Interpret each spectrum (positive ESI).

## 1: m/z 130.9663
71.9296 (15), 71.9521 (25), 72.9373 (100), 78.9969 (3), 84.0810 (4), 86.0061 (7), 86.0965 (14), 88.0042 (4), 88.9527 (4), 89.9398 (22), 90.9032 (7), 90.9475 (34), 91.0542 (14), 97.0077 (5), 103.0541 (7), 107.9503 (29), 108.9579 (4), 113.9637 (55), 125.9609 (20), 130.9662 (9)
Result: Reads as inorganic or metal-containing ion. Retention time: 3.3 min.

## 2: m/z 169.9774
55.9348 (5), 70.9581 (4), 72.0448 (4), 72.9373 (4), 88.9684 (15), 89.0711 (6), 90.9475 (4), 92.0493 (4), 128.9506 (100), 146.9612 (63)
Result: Reads as inorganic or metal-containing ion. Retention time: 3.2 min.

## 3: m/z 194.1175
58.0655 (19, C3H8N+), 71.9522 (15), 107.0491 (3, C7H7O+ (loss of C4H9NO)), 111.9683 (6), 112.9666 (3), 112.9783 (3), 130.9885 (7), 135.0439 (65, C8H7O2+ (loss of C3H9N)), 136.0475 (3), 194.1173 (100, precursor)
Result: Ion C11H16NO2+, likely [M]+ of C11H16NO2; structure open. Retention time: 3.3 min.
Possible structures for C11H16NO2 [M]+ (probability): (4-carboxyphenyl)methyl-trimethylazanium, C[N+](C)(C)Cc1ccc(C(=O)O)cc1 (48%) | (3-carboxyphenyl)methyl-trimethylazanium, C[N+](C)(C)Cc1cccc(C(=O)O)c1 (3%) | something else (49%)

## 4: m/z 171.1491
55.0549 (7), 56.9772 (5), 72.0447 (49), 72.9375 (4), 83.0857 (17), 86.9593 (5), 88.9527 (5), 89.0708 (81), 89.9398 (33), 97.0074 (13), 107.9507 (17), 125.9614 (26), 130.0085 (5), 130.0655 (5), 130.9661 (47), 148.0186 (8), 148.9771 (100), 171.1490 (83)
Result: Tentative composition C9H19N2O+. Retention time: 3.2 min.

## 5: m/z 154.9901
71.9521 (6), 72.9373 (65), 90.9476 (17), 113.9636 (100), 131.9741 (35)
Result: Reads as inorganic or metal-containing ion. Retention time: 3.7 min.

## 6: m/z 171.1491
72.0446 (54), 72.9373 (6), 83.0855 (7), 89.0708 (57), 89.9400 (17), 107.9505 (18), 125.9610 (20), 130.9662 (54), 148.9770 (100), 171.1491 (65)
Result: Tentative composition C9H19N2O+. Some main peaks are unassigned, so the spectrum may be mixed. Retention time: 3.5 min.

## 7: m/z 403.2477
93.0698 (8, C7H9+), 103.8632 (6), 107.0867 (5), 147.1170 (6, C11H15+), 296.8970 (6), 367.2267 (31, C24H31O3+ (loss of 2 H2O)), 385.2364 (30, C24H33O4+ (loss of H2O)), 388.2438 (7), 403.2467 (100, precursor)
Result: Likely Gamabufotalin, CC12CCC(O)CC1CCC1C2C(O)CC2(C)C(c3ccc(=O)oc3)CCC12O or a close isomer (C24H34O5, [M+H]+). Likely class: Steroids and steroid derivatives. Retention time: 4.1 min.
Possible structures for C24H34O5 [M+H]+ (probability): Gamabufotalin, CC12CCC(O)CC1CCC1C2C(O)CC2(C)C(c3ccc(=O)oc3)CCC12O (25%) | Telocinobufagin, CC12CCC(O)CC1(O)CCC1C2CCC2(C)C(c3ccc(=O)oc3)CCC12O (21%) | Bufogenin B, CC12CCC(O)CC1CCC1C2CCC2(C)C(c3ccc(=O)oc3)C(O)CC12O (8%) | Dehydrocholic acid, CC(CCC(=O)O)C1CCC2C3C(=O)CC4CC(=O)CCC4(C)C3CC(=O)C12C (8%) | 12alpha-hydroxybufalin, CC12CCC(O)CC1CCC1C2CC(O)C2(C)C(c3ccc(=O)oc3)CCC12O (6%) | something else (32%)

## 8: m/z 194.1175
58.0656 (19, C3H8N+), 71.9521 (34), 107.0489 (2), 111.9684 (11), 112.9665 (9), 112.9783 (11), 129.9786 (8), 130.9888 (10), 135.0439 (74, C8H7O2+ (loss of C3H9N)), 135.1170 (3), 148.9771 (2), 194.1174 (100, precursor)
Result: Ion C11H16NO2+, likely [M]+ of C11H16NO2; structure open. Retention time: 4.4 min.
Possible structures for C11H16NO2 [M]+ (probability): (4-carboxyphenyl)methyl-trimethylazanium, C[N+](C)(C)Cc1ccc(C(=O)O)cc1 (48%) | (3-carboxyphenyl)methyl-trimethylazanium, C[N+](C)(C)Cc1cccc(C(=O)O)c1 (3%) | something else (49%)

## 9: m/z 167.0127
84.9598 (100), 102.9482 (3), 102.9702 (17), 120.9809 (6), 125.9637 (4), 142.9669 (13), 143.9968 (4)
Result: Reads as inorganic or metal-containing ion. Retention time: 4.6 min.

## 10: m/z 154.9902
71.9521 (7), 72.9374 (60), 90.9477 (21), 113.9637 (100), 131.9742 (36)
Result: Reads as inorganic or metal-containing ion. Retention time: 4.1 min.

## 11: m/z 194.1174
58.0656 (21, C3H8N+), 70.9418 (2), 71.9521 (18), 111.9682 (8), 112.9665 (6), 112.9783 (6), 130.9888 (6), 135.0439 (67, C8H7O2+ (loss of C3H9N)), 194.1173 (100, precursor)
Result: Ion C11H16NO2+, likely [M]+ of C11H16NO2; structure open. Retention time: 3.7 min.
Possible structures for C11H16NO2 [M]+ (probability): (4-carboxyphenyl)methyl-trimethylazanium, C[N+](C)(C)Cc1ccc(C(=O)O)cc1 (48%) | (3-carboxyphenyl)methyl-trimethylazanium, C[N+](C)(C)Cc1cccc(C(=O)O)c1 (3%) | something else (49%)

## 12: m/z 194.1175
58.0656 (20, C3H8N+), 70.9423 (2), 71.9521 (23), 107.0491 (2), 111.9682 (16), 112.9667 (12), 112.9784 (9), 119.0856 (9, C9H11+ (loss of C2H5NO2)), 129.9789 (7), 130.9785 (2), 130.9888 (12), 135.0439 (64, C8H7O2+ (loss of C3H9N)), 136.0480 (2), 147.1167 (7), 148.1200 (2), 148.9767 (5), 194.1174 (100, precursor)
Result: Ion C11H16NO2+, likely [M]+ of C11H16NO2; structure open. Retention time: 4.6 min.
Possible structures for C11H16NO2 [M]+ (probability): (4-carboxyphenyl)methyl-trimethylazanium, C[N+](C)(C)Cc1ccc(C(=O)O)cc1 (48%) | (3-carboxyphenyl)methyl-trimethylazanium, C[N+](C)(C)Cc1cccc(C(=O)O)c1 (3%) | something else (49%)

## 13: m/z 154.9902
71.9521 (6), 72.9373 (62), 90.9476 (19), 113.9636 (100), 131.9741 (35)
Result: Reads as inorganic or metal-containing ion. Retention time: 3.3 min.

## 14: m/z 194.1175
58.0656 (24, C3H8N+), 70.9420 (2), 71.9521 (22), 107.0490 (2), 111.9683 (7), 112.9665 (8), 112.9783 (8), 129.9788 (2), 130.9888 (8), 135.0439 (63, C8H7O2+ (loss of C3H9N)), 136.0472 (2), 147.1174 (2), 194.1173 (100, precursor)
Result: Ion C11H16NO2+, likely [M]+ of C11H16NO2; structure open. Retention time: 4.1 min.
Possible structures for C11H16NO2 [M]+ (probability): (4-carboxyphenyl)methyl-trimethylazanium, C[N+](C)(C)Cc1ccc(C(=O)O)cc1 (48%) | (3-carboxyphenyl)methyl-trimethylazanium, C[N+](C)(C)Cc1cccc(C(=O)O)c1 (3%) | something else (49%)

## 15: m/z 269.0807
108.9176 (5), 141.0181 (6, C6H5O4+), 165.0182 (100, C8H5O4+), 183.0288 (90), 227.0716 (6), 246.0440 (7), 251.1809 (6), 269.0804 (27, precursor)
Result: Tentative composition C16H13O4+. Retention time: 3.8 min.
Possible structures (probability): 8-phenyl-7,8-dihydro-[1,3]dioxolo[4,5-h]chromen-6-one, O=C1CC(c2ccccc2)Oc2c1ccc1c2OCO1 as [M+H]+ (7%) | O=Cc1c(O)ccc2c1OC(c1ccccc1)CC2=O as [M+H]+ (in silico) (4%) | O=C1CC(c2ccccc2)Oc2c(CO)c(O)cc(O)c21 as [M+H-H2O]+ (in silico) (3%) | something else (86%)

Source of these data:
Organism or sample type: Rattus norvegicus
Instrument: Q Exactive
Study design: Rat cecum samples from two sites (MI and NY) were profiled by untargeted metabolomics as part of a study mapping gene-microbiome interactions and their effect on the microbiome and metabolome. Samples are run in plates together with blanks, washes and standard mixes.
Material: cecum
Method: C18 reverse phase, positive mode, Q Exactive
Setting: site NY
Extract: 50% MeOH
Study: CMI - SEED - Cecum Metabolomics
Keywords: rat, cecum, SEED, CMI
